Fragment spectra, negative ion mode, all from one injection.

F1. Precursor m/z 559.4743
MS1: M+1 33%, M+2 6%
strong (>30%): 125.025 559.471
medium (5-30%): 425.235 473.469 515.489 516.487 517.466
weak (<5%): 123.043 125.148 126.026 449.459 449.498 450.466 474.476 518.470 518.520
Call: Likely formula C36H64O4 ([M-H]-, ion C36H63O4-). A better scan would help confirm this. (p = 0.86). Observed at 5.5 min. Collision energy 20.
Peak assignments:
  125.025 C6H5O3-
  559.471 C36H63O4- (precursor)
Structure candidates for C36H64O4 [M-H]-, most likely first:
  CCCCCCCCCCCCCCCCCCCCCCCCCCCCCC(=O)c1c(O)cc(O)cc1O (in silico): 0.15
  not listed: 0.85

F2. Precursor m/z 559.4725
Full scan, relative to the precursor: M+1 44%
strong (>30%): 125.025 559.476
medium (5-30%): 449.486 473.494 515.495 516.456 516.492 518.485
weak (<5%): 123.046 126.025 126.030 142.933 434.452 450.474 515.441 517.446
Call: Likely formula C36H64O4 ([M-H]-, ion C36H63O4-). A better scan would help confirm this. (p = 0.72). Observed at 5.5 min. Collision energy 20.
Peak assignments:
  125.025 C6H5O3-
  559.476 C36H63O4- (precursor)
Structure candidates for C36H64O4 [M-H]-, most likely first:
  CCCCCCCCCCCCCCCCCCCCCCCCCCCCCC(=O)c1c(O)cc(O)cc1O (in silico): 0.10
  not listed: 0.90

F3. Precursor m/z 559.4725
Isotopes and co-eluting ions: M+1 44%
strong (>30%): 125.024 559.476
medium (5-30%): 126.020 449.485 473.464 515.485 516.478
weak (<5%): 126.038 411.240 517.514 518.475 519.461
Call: Small ions: 126.020 C5H4NO3-, 125.024 C6H5O3-. Observed at 5.5 min. Collision energy 20.

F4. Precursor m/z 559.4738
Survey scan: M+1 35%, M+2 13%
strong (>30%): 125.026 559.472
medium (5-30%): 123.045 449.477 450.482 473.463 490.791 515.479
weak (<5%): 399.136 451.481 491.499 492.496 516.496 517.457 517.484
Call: Ion formula C36H63O4-; adduct and structure open. A better scan would help confirm this. Observed at 5.6 min. Collision energy 20.

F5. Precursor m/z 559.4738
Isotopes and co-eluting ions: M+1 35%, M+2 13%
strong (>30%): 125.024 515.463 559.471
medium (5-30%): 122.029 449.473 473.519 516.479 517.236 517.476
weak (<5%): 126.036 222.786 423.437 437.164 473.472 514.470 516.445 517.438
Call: Likely formula C36H64O4 ([M-H]-, ion C36H63O4-). A better scan would help confirm this. (p = 0.72). Observed at 5.6 min. Collision energy 20.
Peak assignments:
  125.024 C6H5O3-
  559.471 C36H63O4- (precursor)
Structure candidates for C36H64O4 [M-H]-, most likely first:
  CCCCCCCCCCCCCCCCCCCCCCCCCCCCCC(=O)c1c(O)cc(O)cc1O (in silico): 0.10
  not listed: 0.90

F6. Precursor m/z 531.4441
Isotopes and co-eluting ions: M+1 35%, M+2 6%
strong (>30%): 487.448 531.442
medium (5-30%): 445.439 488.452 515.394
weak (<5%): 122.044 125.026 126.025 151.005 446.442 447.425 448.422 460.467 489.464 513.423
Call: Best ion formula, uncertain: C34H59O4-. A better scan would help confirm this. Observed at 5.6 min. Collision energy 20.

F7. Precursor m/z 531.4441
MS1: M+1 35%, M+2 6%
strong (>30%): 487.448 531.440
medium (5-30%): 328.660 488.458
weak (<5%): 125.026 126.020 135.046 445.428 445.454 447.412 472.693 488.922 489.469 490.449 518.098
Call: Best ion formula, uncertain: C34H59O4-. A better scan would help confirm this. Observed at 5.6 min. Collision energy 20.

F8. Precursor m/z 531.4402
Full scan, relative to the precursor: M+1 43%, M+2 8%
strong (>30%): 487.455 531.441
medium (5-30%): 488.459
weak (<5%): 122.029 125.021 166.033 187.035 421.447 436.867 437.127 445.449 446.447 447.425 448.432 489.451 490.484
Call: Ion formula C34H59O4-; adduct and structure open. A better scan would help confirm this. Observed at 5.6 min. Collision energy 20.

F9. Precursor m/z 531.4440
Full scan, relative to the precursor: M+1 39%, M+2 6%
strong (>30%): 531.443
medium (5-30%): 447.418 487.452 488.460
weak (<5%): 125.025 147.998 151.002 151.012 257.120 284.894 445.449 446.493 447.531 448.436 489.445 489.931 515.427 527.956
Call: Best ion formula, uncertain: C34H59O4-. A better scan would help confirm this. Observed at 5.6 min. Collision energy 20.

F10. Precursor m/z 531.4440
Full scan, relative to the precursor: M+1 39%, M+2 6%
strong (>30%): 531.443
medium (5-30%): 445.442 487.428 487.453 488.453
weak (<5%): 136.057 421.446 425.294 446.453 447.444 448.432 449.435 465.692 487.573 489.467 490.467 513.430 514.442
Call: Best ion formula, uncertain: C34H59O4-. A better scan would help confirm this. Observed at 5.6 min. Collision energy 20.

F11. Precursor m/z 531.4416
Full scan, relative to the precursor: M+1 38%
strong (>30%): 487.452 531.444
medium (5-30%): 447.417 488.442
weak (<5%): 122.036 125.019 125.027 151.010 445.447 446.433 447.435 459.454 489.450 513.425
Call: Likely formula C34H60O4 ([M-H]-, ion C34H59O4-). A better scan would help confirm this. (p = 0.88). Observed at 5.6 min. Collision energy 20.
Peak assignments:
  487.452 C33H59O2- (loss of CO2)
  531.444 C34H59O4- (precursor)
Structure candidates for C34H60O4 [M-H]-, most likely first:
  CCCCCCCCCCCCCCCCCCCCCCCCCCCC(=O)c1c(O)cc(O)cc1O (in silico): 0.14
  CCCCCCCCCCCCCCCCCCCCCCCCCCCC(=O)Cc1cc(O)cc(=O)o1 (in silico): 0.03
  not listed: 0.83

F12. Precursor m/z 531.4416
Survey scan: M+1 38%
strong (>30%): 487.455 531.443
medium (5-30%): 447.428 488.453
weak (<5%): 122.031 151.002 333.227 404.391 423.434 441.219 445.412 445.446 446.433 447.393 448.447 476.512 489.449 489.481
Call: Ion formula C34H59O4-; adduct and structure open. A better scan would help confirm this. Observed at 5.6 min. Collision energy 20.

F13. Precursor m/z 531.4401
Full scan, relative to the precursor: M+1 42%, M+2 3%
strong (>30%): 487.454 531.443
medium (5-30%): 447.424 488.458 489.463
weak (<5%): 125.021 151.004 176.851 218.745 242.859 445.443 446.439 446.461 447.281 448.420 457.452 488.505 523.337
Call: Likely formula C34H60O4 ([M-H]-, ion C34H59O4-). A better scan would help confirm this. (p = 0.88). Observed at 5.6 min. Collision energy 20.
Peak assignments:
  445.443 C31H57O- (loss of C3H2O3)
  487.454 C33H59O2- (loss of CO2)
  531.443 C34H59O4- (precursor)
Structure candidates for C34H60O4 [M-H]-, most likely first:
  CCCCCCCCCCCCCCCCCCCCCCCCCCCC(=O)c1c(O)cc(O)cc1O (in silico): 0.14
  CCCCCCCCCCCCCCCCCCCCCCCCCCCC(=O)Cc1cc(O)cc(=O)o1 (in silico): 0.03
  not listed: 0.83

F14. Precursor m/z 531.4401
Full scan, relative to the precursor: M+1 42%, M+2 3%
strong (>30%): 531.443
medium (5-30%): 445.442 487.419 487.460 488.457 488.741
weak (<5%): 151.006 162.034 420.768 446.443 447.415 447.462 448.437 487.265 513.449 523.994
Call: Ion formula C34H59O4-; adduct and structure open. A better scan would help confirm this. Observed at 5.6 min. Collision energy 20.

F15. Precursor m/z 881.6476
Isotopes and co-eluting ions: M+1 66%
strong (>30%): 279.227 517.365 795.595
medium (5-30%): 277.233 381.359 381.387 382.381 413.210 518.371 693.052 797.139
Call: Best ion formula, uncertain: C54H89O9-. A better scan would help confirm this. Observed at 5.6 min. Collision energy 20.

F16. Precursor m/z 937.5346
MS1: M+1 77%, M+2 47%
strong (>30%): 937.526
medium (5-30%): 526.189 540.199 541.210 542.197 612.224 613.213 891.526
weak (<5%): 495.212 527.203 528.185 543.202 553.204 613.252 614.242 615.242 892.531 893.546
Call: Precursor loses CO2 to 893.546, CH2O2 to 891.526. Observed at 5.6 min. Collision energy 20.

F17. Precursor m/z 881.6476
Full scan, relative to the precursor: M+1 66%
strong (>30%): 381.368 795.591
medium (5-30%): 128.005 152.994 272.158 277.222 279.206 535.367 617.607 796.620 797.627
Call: Best ion formula, uncertain: C54H89O9-. A better scan would help confirm this. Observed at 5.6 min. Collision energy 20.

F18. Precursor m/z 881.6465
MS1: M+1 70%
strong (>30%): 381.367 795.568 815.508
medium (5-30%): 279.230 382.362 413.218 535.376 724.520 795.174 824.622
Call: Best ion formula, uncertain: C54H89O9-. A better scan would help confirm this. Much of the strong signal is not assigned to this ion. Observed at 5.7 min. Collision energy 20.

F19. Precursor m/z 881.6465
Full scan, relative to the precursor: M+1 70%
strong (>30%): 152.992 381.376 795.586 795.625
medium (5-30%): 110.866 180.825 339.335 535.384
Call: Best ion formula, uncertain: C54H89O9-. A better scan would help confirm this. Observed at 5.7 min. Collision energy 20.

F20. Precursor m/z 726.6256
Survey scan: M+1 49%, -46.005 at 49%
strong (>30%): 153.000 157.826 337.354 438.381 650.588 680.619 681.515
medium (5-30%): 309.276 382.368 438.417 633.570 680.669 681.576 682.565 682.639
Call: Ion formula C43H84NO7-; adduct and structure open. Observed at 5.7 min. Collision energy 20.

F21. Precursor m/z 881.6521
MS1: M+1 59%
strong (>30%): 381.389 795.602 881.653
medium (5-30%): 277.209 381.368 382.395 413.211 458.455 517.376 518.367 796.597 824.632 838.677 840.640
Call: Best ion formula, uncertain: C54H89O9-. A better scan would help confirm this. Much of the strong signal is not assigned to this ion. Observed at 5.7 min. Collision energy 20.

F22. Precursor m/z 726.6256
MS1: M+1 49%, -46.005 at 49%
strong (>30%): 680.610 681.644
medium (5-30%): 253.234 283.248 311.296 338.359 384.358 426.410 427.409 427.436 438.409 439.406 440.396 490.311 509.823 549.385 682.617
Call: Ion formula C43H84NO7-; adduct and structure open. A better scan would help confirm this. Observed at 5.7 min. Collision energy 20.

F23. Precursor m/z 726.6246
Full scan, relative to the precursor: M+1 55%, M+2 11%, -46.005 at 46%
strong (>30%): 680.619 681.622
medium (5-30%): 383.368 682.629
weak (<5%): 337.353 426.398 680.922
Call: Ion formula C43H84NO7-; adduct and structure open. Class: Sphingolipids. A better scan would help confirm this. (p = 0.97). Observed at 5.7 min. Collision energy 20.
Peak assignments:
  383.368 C28H47-
  680.619 C42H82NO5- (loss of CH2O2)

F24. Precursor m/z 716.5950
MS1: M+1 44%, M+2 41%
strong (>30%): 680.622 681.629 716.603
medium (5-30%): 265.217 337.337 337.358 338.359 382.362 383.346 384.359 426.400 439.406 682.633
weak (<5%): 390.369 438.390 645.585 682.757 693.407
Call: Ion formula C42H83ClNO5-; adduct and structure open. This ion alone may not settle the call. Observed at 5.7 min. Collision energy 20.

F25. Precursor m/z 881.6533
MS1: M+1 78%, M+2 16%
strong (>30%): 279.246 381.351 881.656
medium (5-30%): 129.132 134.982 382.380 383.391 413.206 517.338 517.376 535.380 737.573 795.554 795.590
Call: Likely CCC=CCC=CCC=CCCCCCCCC(=O)OCC1OC(OC2CCC3(C)C(=CCC4C3CCC3(C)C(C(C)CCC(CC)C(C)C)CCC43)C2)C(O)C(O)C1O or a close isomer (C53H88O7, [M+HCOO]-). A better scan would help confirm this. (p = 0.73). Observed at 5.7 min. Collision energy 20.
Peak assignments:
  381.351 C28H45-
  517.338 C27H49O9-
  517.376 C28H53O8-
  535.380 C35H51O4-
  737.573 C47H77O6- (loss of C7H12O3)
  795.590 C53H79O5- (loss of CH10O4)
  881.656 C54H89O9- (precursor)
Structure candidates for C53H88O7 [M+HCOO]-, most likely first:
  CCC=CCC=CCC=CCCCCCCCC(=O)OCC1OC(OC2CCC3(C)C(=CCC4C3CCC3(C)C(C(C)CCC(CC)C(C)C)CCC43)C2)C(O)C(O)C1O: 0.25
  not listed: 0.75

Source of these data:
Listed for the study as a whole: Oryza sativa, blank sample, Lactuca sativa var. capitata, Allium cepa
Instrument: Waters Xevo G2 Q-Tof
This injection: organism: Momordica charantia var. pavel; growth med: soil (promix and vermiculite); tissue: leaf, stem; cultivar: Hakujugemu
Data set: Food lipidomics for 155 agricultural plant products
